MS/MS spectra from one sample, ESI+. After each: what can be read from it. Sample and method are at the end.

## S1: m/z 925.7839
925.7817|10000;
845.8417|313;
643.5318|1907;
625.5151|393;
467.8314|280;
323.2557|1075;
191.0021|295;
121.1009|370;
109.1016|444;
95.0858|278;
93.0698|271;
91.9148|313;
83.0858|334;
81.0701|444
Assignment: By mass alone: 121.1009 C9H13+, 109.1016 C8H13+, 95.0858 C7H11+, 93.0698 C7H9+, 83.0858 C6H11+, 81.0701 C6H9+. tR 22.1 min.

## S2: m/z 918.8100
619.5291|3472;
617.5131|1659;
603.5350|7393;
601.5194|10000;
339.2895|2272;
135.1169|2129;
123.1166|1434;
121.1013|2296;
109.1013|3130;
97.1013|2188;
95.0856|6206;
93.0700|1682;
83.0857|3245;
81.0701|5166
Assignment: Best ion formula, uncertain: C57H108NO7+. tR 22.2 min.
Assigned peaks: 81.0701 = C6H9+ | 83.0857 = C6H11+ | 93.0700 = C7H9+ | 95.0856 = C7H11+ | 97.1013 = C7H13+ | 109.1013 = C8H13+ | 121.1013 = C9H13+ | 123.1166 = C9H15+ | 135.1169 = C10H15+ | 339.2895 = C21H39O3+ | 601.5194 = C39H69O4+ | 603.5350 = C39H71O4+ | 617.5131 = C39H69O5+ | 619.5291 = C39H71O5+

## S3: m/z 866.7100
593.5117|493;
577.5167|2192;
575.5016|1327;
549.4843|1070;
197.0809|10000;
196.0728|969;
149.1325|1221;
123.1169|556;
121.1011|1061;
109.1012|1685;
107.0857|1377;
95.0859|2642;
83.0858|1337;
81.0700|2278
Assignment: By mass alone: 149.1325 C11H17+, 123.1169 C9H15+, 121.1011 C9H13+, 109.1012 C8H13+, 107.0857 C8H11+, 95.0859 C7H11+, 83.0858 C6H11+, 81.0700 C6H9+. tR 22.3 min.

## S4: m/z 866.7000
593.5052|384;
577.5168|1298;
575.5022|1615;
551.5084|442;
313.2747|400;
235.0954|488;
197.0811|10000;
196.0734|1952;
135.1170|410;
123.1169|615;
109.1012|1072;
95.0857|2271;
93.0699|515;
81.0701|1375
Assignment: By mass alone: 123.1169 C9H15+, 109.1012 C8H13+, 95.0857 C7H11+, 93.0699 C7H9+, 81.0701 C6H9+. tR 22.5 min.

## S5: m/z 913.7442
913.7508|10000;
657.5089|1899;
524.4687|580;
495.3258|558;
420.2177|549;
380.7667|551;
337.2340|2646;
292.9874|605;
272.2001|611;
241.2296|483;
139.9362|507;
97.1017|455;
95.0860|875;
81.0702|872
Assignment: Best ion formula, uncertain: C57H101O8+. This ion alone may not settle the call. tR 22.6 min.

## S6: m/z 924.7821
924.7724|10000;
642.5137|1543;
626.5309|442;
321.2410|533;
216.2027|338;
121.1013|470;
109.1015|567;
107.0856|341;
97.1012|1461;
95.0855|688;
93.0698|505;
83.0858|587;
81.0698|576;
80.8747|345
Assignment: By mass alone: 121.1013 C9H13+, 109.1015 C8H13+, 107.0856 C8H11+, 97.1012 C7H13+, 95.0855 C7H11+, 93.0698 C7H9+, 83.0858 C6H11+, 81.0698 C6H9+. tR 22.6 min.

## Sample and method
Sample origin: Serratia plymuthica
Acquired on: Q-Exactive
Preparation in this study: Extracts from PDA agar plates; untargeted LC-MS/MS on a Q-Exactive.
Treatment: monoculture
Medium: PDA agar
Study: Fusarium - Serratia Interaction
